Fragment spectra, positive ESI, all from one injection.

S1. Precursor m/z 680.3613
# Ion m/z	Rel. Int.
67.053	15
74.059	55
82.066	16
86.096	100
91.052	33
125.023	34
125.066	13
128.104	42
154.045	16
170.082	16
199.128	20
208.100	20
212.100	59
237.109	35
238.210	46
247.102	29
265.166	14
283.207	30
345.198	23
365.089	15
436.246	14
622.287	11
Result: Ion formula probably C31H55KN5O9+. This ion alone may not settle the call. RT 2.2 min.
Peaks:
- 67.053 = C5H7+
- 74.059 = C3H8NO+
- 82.066 = C5H8N+
- 86.096 = C5H12N+
- 91.052 = C2H7N2O2+
- 170.082 = C8H12NO3+
- 247.102 = C8H15N4O5+
- 283.207 = C20H27O+
- 622.287 = C27H45KN5O9+ loss of C4H10

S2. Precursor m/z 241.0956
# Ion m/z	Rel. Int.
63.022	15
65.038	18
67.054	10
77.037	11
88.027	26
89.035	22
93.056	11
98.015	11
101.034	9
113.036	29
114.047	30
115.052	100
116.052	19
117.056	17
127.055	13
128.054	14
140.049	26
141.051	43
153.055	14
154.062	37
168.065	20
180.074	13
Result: By mass alone: 65.038 C5H5+. No formula scored well. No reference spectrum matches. RT 1.1 min.

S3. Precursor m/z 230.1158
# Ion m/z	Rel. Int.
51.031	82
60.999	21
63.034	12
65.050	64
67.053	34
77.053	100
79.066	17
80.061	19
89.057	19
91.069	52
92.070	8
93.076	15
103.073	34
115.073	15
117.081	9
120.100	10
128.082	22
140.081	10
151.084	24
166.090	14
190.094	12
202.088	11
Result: Ion formula probably C12H17NNaO2+. This ion alone may not settle the call. Some main peaks are unassigned, so the spectrum may be mixed. RT 1.9 min.

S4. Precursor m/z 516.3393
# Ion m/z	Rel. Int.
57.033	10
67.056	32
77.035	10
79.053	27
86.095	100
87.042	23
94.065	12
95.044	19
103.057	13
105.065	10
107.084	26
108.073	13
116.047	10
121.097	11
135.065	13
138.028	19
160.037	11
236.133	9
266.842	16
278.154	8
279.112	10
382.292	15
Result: By mass alone: 138.028 C5H4N3O2+, 94.065 C6H8N+, 87.042 C4H7O2+, 86.095 C5H12N+, 57.033 C3H5O+. Possible markers: 86.095 (leucine or isoleucine immonium). No formula scored well. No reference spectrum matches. RT 2.5 min.

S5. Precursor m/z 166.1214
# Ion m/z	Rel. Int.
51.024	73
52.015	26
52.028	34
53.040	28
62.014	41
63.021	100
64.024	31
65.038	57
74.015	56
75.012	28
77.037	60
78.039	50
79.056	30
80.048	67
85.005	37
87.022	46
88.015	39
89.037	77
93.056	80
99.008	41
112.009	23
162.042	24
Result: Ion formula probably C10H16NO+. RT 1.9 min.
Peaks:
- 51.024 = C4H3+ loss of C6H13NO
- 53.040 = C4H5+ loss of C6H11NO
- 65.038 = C5H5+ loss of C5H11NO
- 77.037 = C6H5+ loss of C4H11NO
- 80.048 = C5H6N+ loss of C5H10O
- 89.037 = C7H5+ loss of C3H11NO

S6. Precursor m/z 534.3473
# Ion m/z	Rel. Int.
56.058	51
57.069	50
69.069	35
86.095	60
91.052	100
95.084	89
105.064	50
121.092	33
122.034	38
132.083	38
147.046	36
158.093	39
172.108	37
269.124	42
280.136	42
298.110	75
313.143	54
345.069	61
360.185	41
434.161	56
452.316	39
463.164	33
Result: By mass alone: 105.064 C3H9N2O2+, 86.095 C5H12N+, 69.069 C5H9+, 57.069 C4H9+. Possible markers: 86.095 (leucine or isoleucine immonium). No formula scored well. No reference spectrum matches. RT 2.2 min.

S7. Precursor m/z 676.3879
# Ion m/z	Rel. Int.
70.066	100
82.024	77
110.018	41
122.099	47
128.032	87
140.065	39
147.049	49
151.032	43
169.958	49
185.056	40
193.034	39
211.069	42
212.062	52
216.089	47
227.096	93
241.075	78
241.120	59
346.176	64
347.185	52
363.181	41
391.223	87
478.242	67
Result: Ion C32H55N5NaO9+, likely [M+Na]+ of C32H55N5O9; structure open. This ion alone may not settle the call. RT 2.3 min.
Peaks:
- 70.066 = C4H8N+
- 128.032 = C3H7NNaO3+
- 169.958 = CNO9+
- 227.096 = C5H15N4O6+

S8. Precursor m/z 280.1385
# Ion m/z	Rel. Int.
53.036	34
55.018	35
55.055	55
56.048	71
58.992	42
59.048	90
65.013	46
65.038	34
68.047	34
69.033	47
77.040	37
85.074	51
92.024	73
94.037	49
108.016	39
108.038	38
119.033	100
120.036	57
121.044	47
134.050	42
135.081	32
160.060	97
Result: By mass alone: 59.048 C3H7O+, 56.048 C3H6N+, 55.055 C4H7+, 55.018 C3H3O+. No formula scored well. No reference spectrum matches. RT 0.5 min.

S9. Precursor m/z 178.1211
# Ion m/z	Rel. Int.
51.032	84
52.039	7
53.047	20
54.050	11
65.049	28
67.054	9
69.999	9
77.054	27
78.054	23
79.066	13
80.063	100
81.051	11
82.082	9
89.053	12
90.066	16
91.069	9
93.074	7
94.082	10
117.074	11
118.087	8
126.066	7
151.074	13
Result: By mass alone: 118.087 C5H12NO2+. No formula scored well. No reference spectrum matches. RT 1.9 min.

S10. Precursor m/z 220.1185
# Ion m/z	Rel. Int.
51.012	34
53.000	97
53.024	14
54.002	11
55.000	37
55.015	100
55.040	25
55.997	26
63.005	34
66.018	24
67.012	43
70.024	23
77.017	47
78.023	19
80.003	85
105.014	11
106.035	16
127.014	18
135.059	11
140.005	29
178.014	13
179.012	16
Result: Ion formula probably C10H14N5O+. This scan alone may not settle the call. Some main peaks are unassigned, so the spectrum may be mixed. RT 1.4 min.

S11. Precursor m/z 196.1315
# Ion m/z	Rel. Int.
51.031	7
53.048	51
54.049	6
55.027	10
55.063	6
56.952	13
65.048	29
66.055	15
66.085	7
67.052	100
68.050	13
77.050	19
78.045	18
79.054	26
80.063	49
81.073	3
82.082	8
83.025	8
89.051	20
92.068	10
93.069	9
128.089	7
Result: By mass alone: 68.050 C4H6N+. No formula scored well. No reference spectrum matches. RT 1.9 min.

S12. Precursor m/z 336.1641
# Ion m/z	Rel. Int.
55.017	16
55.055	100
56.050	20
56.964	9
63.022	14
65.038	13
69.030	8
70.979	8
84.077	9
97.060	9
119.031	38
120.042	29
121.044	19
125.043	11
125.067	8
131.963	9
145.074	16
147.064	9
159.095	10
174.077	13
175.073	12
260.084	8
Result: By mass alone: 56.050 C3H6N+, 55.055 C4H7+, 55.017 C3H3O+. No formula scored well. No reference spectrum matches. RT 0.7 min.

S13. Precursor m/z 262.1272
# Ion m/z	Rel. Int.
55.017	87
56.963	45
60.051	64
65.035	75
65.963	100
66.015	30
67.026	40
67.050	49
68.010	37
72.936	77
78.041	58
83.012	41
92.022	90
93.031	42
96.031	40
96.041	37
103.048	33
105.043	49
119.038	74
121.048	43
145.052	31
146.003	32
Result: By mass alone: 55.017 C3H3O+. No formula scored well. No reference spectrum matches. RT 0.7 min.

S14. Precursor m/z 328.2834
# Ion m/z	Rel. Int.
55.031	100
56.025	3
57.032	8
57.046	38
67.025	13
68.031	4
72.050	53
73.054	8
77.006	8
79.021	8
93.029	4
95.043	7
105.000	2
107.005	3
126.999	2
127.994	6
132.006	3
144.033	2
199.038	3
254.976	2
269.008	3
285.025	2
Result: Ion formula probably C19H38NO3+. This scan alone may not settle the call. Some main peaks are unassigned, so the spectrum may be mixed. RT 2.7 min.

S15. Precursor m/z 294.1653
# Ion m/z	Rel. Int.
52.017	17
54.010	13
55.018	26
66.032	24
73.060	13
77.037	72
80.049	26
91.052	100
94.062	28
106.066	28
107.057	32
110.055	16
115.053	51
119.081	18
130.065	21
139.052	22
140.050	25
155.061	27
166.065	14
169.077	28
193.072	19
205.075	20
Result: By mass alone: 130.065 C9H8N+, 55.018 C3H3O+, 52.017 C3H2N+. Possible markers: 130.065 (indole methylene). No formula scored well. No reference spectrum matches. RT 1.8 min.

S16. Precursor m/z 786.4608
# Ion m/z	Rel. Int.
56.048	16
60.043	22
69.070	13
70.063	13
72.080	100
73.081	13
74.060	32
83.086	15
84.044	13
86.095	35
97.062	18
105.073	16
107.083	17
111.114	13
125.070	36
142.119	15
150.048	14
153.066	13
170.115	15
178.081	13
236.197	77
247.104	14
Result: By mass alone: 86.095 C5H12N+, 84.044 C4H6NO+, 83.086 C6H11+, 74.060 C3H8NO+, 72.080 C4H10N+, 69.070 C5H9+, 60.043 C2H6NO+, 56.048 C3H6N+. Possible markers: 86.095 (leucine or isoleucine immonium). No formula scored well. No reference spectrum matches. RT 2.7 min.

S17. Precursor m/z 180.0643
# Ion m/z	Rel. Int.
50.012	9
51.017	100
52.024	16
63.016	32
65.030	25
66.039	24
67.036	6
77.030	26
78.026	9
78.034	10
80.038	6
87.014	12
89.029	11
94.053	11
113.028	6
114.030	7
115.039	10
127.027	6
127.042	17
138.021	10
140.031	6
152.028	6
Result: The ion is C9H10NO3+. This scan alone may not settle the call. Some main peaks are unassigned, so the spectrum may be mixed. RT 1.2 min.

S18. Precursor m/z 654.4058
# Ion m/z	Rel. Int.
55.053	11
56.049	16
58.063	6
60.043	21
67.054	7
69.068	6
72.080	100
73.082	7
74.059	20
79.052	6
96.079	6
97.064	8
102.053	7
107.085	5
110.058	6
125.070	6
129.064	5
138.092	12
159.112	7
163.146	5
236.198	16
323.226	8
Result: [M+H]+ of C32H55N5O9; a weak lead is Stephensiolide E, CCCCCCC=CCCCC(=O)NC1C(=O)NC(CO)C(=O)NC(CO)C(=O)NC(C(C)C)C(=O)NC(C(C)C)C(=O)OC1C or something close to it. RT 2.3 min.
Peaks:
- 55.053 = C4H7+
- 56.049 = C3H6N+
- 67.054 = C5H7+
- 69.068 = C5H9+
- 72.080 = C4H10N+
- 96.079 = C6H10N+
- 97.064 = C6H9O+
- 107.085 = C8H11+
- 125.070 = C6H9N2O+
- 138.092 = C8H12NO+
- 159.112 = C7H15N2O2+
- 163.146 = C12H19+
- 323.226 = C13H31N4O5+
Chance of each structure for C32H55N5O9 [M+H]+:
- Stephensiolide E, CCCCCCC=CCCCC(=O)NC1C(=O)NC(CO)C(=O)NC(CO)C(=O)NC(C(C)C)C(=O)NC(C(C)C)C(=O)OC1C: 34%
- not listed: 66%

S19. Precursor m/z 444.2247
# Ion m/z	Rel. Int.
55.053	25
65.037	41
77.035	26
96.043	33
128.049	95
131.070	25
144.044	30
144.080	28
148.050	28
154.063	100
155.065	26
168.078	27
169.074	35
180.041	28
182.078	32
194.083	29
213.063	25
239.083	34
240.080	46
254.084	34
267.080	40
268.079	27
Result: By mass alone: 55.053 C4H7+. No formula scored well. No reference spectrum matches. RT 1.9 min.

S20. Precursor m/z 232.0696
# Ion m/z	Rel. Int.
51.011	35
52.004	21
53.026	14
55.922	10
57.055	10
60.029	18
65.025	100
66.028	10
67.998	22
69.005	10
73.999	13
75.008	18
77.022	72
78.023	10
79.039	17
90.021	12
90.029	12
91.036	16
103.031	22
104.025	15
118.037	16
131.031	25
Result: By mass alone: 79.039 C2H7O3+, 77.022 C2H5O3+, 75.008 C2H3O3+. Ranked ion formulas (unconfirmed): C11H10N3O3+ 0.12. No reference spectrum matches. RT 0.9 min.

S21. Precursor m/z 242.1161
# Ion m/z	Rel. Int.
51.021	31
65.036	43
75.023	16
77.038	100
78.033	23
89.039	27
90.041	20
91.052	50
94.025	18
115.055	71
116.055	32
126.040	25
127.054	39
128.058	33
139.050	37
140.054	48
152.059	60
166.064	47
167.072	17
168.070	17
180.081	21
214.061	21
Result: The ion is C15H16NO2+. Some main peaks are unassigned, so the spectrum may be mixed. RT 1.8 min.

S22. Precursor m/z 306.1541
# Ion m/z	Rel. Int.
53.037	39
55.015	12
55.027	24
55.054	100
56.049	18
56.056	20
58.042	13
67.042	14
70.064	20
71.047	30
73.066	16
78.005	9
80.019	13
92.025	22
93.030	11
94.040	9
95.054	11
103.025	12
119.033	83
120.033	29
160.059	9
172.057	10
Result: By mass alone: 70.064 C4H8N+, 56.049 C3H6N+, 55.054 C4H7+. Possible markers: 70.064 (proline immonium). No formula scored well. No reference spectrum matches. RT 0.7 min.

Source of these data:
Organism or sample type: Antarctic bacteria
Mass spectrometer: Agilent QTOF
Treatment: lipopolysaccharide (LPS)
Medium: M2
Title: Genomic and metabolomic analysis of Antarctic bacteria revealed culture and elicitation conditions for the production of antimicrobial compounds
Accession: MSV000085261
